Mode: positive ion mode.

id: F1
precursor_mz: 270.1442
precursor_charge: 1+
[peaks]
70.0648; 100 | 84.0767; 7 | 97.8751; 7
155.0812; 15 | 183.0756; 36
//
C12H20N3O4+; most likely C12H19N3O4 as [M+H]+. No structure assigned. Retention 4.8 min. Energy setting: 35.
Peak formulas, by exact mass: 70.0648 = C4H8N+ | 155.0812 = C7H11N2O2+ | 183.0756 = C8H11N2O3+ (loss of C4H9NO)

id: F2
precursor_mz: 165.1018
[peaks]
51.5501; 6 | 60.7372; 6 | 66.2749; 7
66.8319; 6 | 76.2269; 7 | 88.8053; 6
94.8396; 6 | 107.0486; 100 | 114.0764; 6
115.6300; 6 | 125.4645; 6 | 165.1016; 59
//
Ion formula C9H13N2O+; adduct and structure open. This scan alone may not settle the call. Retention 4.9 min. Energy setting: 35.
Peak formulas, by exact mass: 107.0486 = C7H7O+ (loss of C2H6N2) | 165.1016 = C9H13N2O+ precursor
Structure candidates for C9H12N2O [M+H]+, most likely first: N'-(3-hydroxyphenyl)-N,N-dimethylformamidine, CN(C)C=Nc1cccc(O)c1 0.14 | 3-(4-hydroxyphenyl)propanimidamide, N=C(N)CCc1ccc(O)cc1 0.06 | other 0.80

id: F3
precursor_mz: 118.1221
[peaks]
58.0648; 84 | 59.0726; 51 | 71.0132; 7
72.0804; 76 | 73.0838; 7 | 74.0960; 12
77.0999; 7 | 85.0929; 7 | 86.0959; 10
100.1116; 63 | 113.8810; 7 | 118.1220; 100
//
[M+H]+ of C6H15NO; best candidate, uncertain: N,N-Diethylethanolamine, CCN(CC)CCO. Likely class: Organonitrogen compounds. Retention 4.6 min. Energy setting: 35.
Peak formulas, by exact mass: 58.0648 = C3H8N+ (loss of C3H8O) | 72.0804 = C4H10N+ (loss of C2H6O) | 74.0960 = C4H12N+ (loss of C2H4O) | 86.0959 = C5H12N+ (loss of CH4O) | 100.1116 = C6H14N+ (loss of H2O) | 118.1220 = C6H16NO+ precursor
Structure candidates for C6H15NO [M+H]+, most likely first: N,N-Diethylethanolamine, CCN(CC)CCO 0.59 | other 0.41

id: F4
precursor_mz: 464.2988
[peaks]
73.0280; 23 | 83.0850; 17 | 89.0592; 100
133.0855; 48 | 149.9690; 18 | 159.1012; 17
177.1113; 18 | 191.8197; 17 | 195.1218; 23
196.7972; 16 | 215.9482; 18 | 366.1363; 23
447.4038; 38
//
Formula: undetermined. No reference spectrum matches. The spectrum may be mixed. Retention 4.9 min. Energy setting: 35.

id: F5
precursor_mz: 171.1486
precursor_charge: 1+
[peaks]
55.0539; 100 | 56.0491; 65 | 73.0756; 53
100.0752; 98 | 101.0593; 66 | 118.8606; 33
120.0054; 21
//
C9H19N2O+; most likely C9H18N2O as [M+H]+. No structure assigned. Retention 4.8 min. Energy setting: 35.
Peak formulas, by exact mass: 55.0539 = C4H7+ | 56.0491 = C3H6N+ | 73.0756 = C3H9N2+ (loss of C6H10O) | 100.0752 = C5H10NO+ (loss of C4H9N)

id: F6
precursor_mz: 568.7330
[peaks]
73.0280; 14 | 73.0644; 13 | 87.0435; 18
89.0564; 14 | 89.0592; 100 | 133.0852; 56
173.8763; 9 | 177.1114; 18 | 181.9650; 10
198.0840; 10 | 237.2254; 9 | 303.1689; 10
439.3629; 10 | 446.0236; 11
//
Formula: undetermined. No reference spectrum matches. The spectrum may be mixed. Retention 4.6 min. Energy setting: 35.

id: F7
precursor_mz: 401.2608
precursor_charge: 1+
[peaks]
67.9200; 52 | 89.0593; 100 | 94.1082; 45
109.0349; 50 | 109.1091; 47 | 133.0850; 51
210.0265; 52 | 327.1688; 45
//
Tentative composition C16H33N8O4+. Another ion of the same compound would help confirm this. Retention 4.6 min. Energy setting: 35.

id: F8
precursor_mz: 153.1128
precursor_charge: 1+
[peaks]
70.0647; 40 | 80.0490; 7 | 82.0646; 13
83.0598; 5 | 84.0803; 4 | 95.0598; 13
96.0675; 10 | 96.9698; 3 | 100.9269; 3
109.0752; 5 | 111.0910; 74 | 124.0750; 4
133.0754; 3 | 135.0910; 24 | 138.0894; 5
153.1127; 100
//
C7H13N4+; most likely C7H12N4 as [M+H]+. No structure assigned. Retention 4.9 min. Energy setting: 35.
Peak formulas, by exact mass: 70.0647 = C4H8N+ (loss of C3H5N3) | 80.0490 = C5H6N+ (loss of C2H7N3) | 82.0646 = C5H8N+ (loss of C2H5N3) | 83.0598 = C4H7N2+ (loss of C3H6N2) | 84.0803 = C5H10N+ (loss of C2H3N3) | 95.0598 = C5H7N2+ (loss of C2H6N2) | 109.0752 = C6H9N2+ (loss of CH4N2) | 111.0910 = C6H11N2+ (loss of CH2N2) | 153.1127 = C7H13N4+ precursor

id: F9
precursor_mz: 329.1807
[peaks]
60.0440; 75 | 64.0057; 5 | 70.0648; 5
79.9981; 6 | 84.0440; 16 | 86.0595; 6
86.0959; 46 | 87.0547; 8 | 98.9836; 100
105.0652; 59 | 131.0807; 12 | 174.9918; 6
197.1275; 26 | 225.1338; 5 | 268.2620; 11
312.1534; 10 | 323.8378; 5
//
C14H25N4O5+; most likely C14H24N4O5 as [M+H]+. No structure assigned. Retention 4.9 min. Energy setting: 35.
Peak formulas, by exact mass: 60.0440 = C2H6NO+ | 70.0648 = C4H8N+ | 84.0440 = C4H6NO+ | 86.0595 = C4H8NO+ | 86.0959 = C5H12N+ | 87.0547 = C3H7N2O+ | 105.0652 = C3H9N2O2+ | 131.0807 = C5H11N2O2+ | 197.1275 = C10H17N2O2+ | 225.1338 = C10H17N4O2+ | 312.1534 = C14H22N3O5+ (loss of NH3)
Structure candidates for C14H24N4O5 [M+H]+, most likely first: CC(C)CC(NC(=O)C1CCC(=O)N1)C(=O)NC(CO)C(N)=O (in silico) 0.15 | other 0.85

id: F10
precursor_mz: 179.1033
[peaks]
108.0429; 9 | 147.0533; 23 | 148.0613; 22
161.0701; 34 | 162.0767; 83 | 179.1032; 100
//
Tentative composition C9H16NaO2+. Another ion of the same compound would help confirm this. Retention 4.6 min. Energy setting: 35.

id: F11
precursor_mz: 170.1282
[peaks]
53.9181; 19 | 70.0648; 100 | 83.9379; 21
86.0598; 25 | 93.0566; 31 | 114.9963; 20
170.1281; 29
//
Tentative composition C8H16N3O+. The spectrum may be mixed. Retention 4.8 min. Energy setting: 35.
Peak formulas, by exact mass: 70.0648 = C4H8N+ | 86.0598 = C4H8NO+ (loss of C4H8N2) | 93.0566 = C6H7N+• | 170.1281 = C8H16N3O+ precursor

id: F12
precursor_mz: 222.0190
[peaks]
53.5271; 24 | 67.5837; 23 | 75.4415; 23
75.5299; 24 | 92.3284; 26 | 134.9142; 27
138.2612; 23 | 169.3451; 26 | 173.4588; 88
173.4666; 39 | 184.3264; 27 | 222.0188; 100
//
Ion formula C5H13KNO4S+; adduct and structure open. Another ion of the same compound would help confirm this. Some main peaks are unassigned, so the spectrum may be mixed. Retention 5.0 min. Energy setting: 35.

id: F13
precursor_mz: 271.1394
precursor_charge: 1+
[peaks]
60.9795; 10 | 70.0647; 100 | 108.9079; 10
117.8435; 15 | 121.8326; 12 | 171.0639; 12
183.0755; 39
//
Tentative composition C11H19N4O4+. Retention 4.7 min. Energy setting: 35.
Peak formulas, by exact mass: 70.0647 = C4H8N+ | 171.0639 = C8H11O4+ | 183.0755 = C8H11N2O3+ (loss of C3H8N2O)

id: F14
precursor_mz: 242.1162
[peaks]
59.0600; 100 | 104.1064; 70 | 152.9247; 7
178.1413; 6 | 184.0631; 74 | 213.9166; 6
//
Formula: undetermined. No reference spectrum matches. Retention 4.9 min. Energy setting: 35.

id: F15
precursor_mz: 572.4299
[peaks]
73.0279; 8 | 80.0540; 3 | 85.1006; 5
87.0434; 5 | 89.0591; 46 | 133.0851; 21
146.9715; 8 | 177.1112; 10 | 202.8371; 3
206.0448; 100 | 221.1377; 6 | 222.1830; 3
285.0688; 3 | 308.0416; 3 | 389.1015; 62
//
Formula: undetermined. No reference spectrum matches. The spectrum may be mixed. Retention 5.0 min. Energy setting: 35.

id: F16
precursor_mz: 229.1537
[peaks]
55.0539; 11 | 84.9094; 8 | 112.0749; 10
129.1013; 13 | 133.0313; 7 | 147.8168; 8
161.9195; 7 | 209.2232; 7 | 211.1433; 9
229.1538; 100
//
Tentative composition C11H21N2O3+. Retention 4.7 min. Energy setting: 35.
Peak formulas, by exact mass: 55.0539 = C4H7+ | 112.0749 = C6H10NO+ | 129.1013 = C6H13N2O+ | 211.1433 = C11H19N2O2+ (loss of H2O) | 229.1538 = C11H21N2O3+ precursor

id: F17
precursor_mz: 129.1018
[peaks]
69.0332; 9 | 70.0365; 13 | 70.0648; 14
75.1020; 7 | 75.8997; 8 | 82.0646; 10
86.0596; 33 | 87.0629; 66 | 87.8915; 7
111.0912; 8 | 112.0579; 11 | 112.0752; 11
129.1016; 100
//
Ion formula C6H13N2O+; adduct and structure open. Retention 4.8 min. Energy setting: 35.

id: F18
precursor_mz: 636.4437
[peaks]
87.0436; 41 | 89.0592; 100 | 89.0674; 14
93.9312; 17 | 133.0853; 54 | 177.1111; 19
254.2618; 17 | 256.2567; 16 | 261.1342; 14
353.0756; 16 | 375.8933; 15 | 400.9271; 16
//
Formula candidates: C36H62NO8+, score 0.11. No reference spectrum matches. The spectrum may be mixed. Retention 4.7 min. Energy setting: 35.

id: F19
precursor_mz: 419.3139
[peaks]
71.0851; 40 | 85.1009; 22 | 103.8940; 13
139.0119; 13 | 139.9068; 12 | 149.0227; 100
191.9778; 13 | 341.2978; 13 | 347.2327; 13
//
[M+H]+ of C26H42O4; a weak lead is Diisononyl phthalate, CC(C)CCCCCCOC(=O)c1ccccc1C(=O)OCCCCCCC(C)C or something close to it. Likely class: Benzene and substituted derivatives. This scan alone may not settle the call. Retention 4.7 min. Energy setting: 35.
Peak formulas, by exact mass: 71.0851 = C5H11+ | 85.1009 = C6H13+ | 149.0227 = C8H5O3+
Structure candidates for C26H42O4 [M+H]+, most likely first: Diisononyl phthalate, CC(C)CCCCCCOC(=O)c1ccccc1C(=O)OCCCCCCC(C)C 0.24 | Octyl decyl phthalate, CCCCCCCCCCOC(=O)c1ccccc1C(=O)OCCCCCCCC 0.04 | Dinonyl phthalate, CCCCCCCCCOC(=O)c1ccccc1C(=O)OCCCCCCCCC 0.03 | 2-O-(5-methylhexyl) 1-O-undecyl benzene-1,2-dicarboxylate, CCCCCCCCCCCOC(=O)c1ccccc1C(=O)OCCCCC(C)C 0.03 | CC(C)CCCCCCCCOC(=O)c1ccccc1C(=O)OCCCCC(C)C 0.03 | other 0.63

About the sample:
Species: Homo sapiens
MS platform: Obitrap ID-X Tribrid
Study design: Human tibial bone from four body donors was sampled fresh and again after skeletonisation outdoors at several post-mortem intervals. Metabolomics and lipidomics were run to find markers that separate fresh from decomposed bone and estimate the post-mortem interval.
Time: 219 days post-mortem
Material: tibial bone
Clinical group: deceased body donor
Method: HILIC, positive ESI, metabolomics
Decomposition stage: Skeletonised
Project: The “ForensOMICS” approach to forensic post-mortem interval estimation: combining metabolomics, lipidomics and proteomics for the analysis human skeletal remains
